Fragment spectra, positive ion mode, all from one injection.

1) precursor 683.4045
**60-100%** 683.4065 [C31H64KO13+ (precursor)]
**5-25%** 117.0928 [C6H13O2+] 124.0828 133.0870 144.0780 155.1011 175.1352 [C9H19O3+] 177.1140
**0-5%** 102.0693 146.0952 166.0912 199.1270 221.1421 681.4657
Interpretation: Ion formula probably C31H64KO13+. Retention time: 19.7 min.
Chance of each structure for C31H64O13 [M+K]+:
- CC(CO)OCC(C)OCC(C)OCC(C)OCC(C)OCC(C)OCC(C)OCCOCCOCCOCCOCCO (in silico) (8%)
- CC(O)COC(C)COC(C)COC(C)COC(C)COC(C)COC(C)COCCOCCOCCOCCOCCO (in silico) (3%)
- something else (89%)

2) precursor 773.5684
**60-100%** 117.0925 [C6H13O2+] 133.0874 175.1356 [C9H19O3+]
**25-60%** 155.1009 166.0922 177.1143 188.1053 221.1409 233.1775
**5-25%** 102.0686 124.0837 144.0788 146.0946 210.1182
Interpretation: Likely formula C39H80O14 ([M+H]+, ion C39H81O14+). Class: Organooxygen compounds. Retention time: 19.7 min.

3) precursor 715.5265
**60-100%** 117.0924 [C6H13O2+] 133.0875 177.1137
**25-60%** 102.0686 124.0828 155.1006 166.0914 175.1348 [C9H19O3+]
**5-25%** 144.0786 146.0948 188.1053 210.1187 221.1396 233.1784
Interpretation: Ion formula probably C36H75O13+. Retention time: 19.7 min.

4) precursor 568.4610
**60-100%** 368.3566 [C23H46NO2+] 568.4631 [C33H62NO6+ (precursor)]
**5-25%** 123.1181 [C9H15+] 311.2985 [C20H39O2+] 369.3600
**0-5%** 117.0926 133.0870 177.1138 328.3249 370.3622 394.3694
Interpretation: Likely formula C33H61NO6 ([M+H]+, ion C33H62NO6+). Retention time: 19.8 min.
Chance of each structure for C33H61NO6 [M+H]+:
- CCCCCCCCCCCCCCCCCC(=O)OCCN1C(C)(C)CC(OC(=O)CCC(=O)O)CC1(C)C (in silico) (21%)
- something else (79%)

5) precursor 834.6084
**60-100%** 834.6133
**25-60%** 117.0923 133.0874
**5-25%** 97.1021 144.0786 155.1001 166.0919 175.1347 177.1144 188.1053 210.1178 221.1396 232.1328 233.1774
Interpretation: By mass alone: 97.1021 C7H13+. No confident formula. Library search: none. Retention time: 19.8 min.

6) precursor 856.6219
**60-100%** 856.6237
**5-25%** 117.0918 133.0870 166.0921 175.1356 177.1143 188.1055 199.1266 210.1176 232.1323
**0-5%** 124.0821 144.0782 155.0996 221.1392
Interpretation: No confident formula. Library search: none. Retention time: 19.8 min.

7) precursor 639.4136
**60-100%** 639.4139 [C33H60NaO10+ (precursor)]
**25-60%** 117.0920 [C6H13O2+] 133.0874
**5-25%** 102.0688 111.1174 [C8H15+] 124.0823 144.0784 146.0952 155.1016 166.0921 175.1346 [C9H19O3+] 177.1140 188.1054 221.1411
Interpretation: Tentatively Nonoxynol-9, CCCCCCCCCc1ccc(OCCOCCOCCOCCOCCOCCOCCOCCOCCO)cc1 (C33H60O10, [M+Na]+). Another ion of the same compound would help confirm this. Retention time: 19.9 min.

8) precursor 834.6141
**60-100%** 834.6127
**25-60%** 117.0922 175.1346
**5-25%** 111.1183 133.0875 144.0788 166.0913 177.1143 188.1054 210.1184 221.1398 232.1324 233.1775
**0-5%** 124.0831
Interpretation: By mass alone: 111.1183 C8H15+. No confident formula. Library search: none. Retention time: 19.9 min.

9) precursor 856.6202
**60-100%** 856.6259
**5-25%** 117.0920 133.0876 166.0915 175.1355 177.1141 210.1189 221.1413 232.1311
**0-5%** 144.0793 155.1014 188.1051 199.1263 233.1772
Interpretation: No confident formula. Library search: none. Retention time: 19.9 min.

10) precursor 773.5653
**60-100%** 117.0922 [C6H13O2+] 133.0869 177.1143
**25-60%** 124.0822 155.1008 166.0913 175.1347 [C9H19O3+] 188.1056 210.1180
**5-25%** 144.0788 146.0953 221.1420 232.1326 233.1776
Interpretation: Likely formula C39H80O14 ([M+H]+, ion C39H81O14+). Class: Organooxygen compounds. Retention time: 20.0 min.

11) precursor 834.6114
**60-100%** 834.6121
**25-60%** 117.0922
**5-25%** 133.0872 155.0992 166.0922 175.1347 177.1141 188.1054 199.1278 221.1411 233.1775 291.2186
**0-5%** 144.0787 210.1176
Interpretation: No confident formula. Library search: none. Retention time: 20.0 min.

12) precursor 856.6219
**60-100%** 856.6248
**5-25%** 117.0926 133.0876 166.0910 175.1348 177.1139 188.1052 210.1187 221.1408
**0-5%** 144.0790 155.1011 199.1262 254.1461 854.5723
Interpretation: No confident formula. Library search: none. Retention time: 20.0 min.

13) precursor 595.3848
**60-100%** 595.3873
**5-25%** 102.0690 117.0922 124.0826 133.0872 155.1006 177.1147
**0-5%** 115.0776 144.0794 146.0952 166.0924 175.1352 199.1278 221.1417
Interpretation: By mass alone: 115.0776 C6H11O2+. No confident formula. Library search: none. Retention time: 20.1 min.

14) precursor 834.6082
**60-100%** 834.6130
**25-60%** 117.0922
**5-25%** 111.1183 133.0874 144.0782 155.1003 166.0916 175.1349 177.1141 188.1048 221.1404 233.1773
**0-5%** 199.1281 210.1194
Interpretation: By mass alone: 111.1183 C8H15+. No confident formula. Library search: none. Retention time: 20.1 min.

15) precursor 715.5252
**60-100%** 117.0921 [C6H13O2+] 133.0875 177.1147
**25-60%** 124.0825 155.1003 166.0919 175.1348 [C9H19O3+]
**5-25%** 102.0688 144.0790 146.0949 188.1058 199.1281 221.1408 233.1780
Interpretation: Ion formula probably C36H75O13+. Retention time: 20.2 min.

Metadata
Sample origin: Nostoc calcicola
Instrument: impact
Fraction: BB4
Title: Fractionation of strain 142 and 5
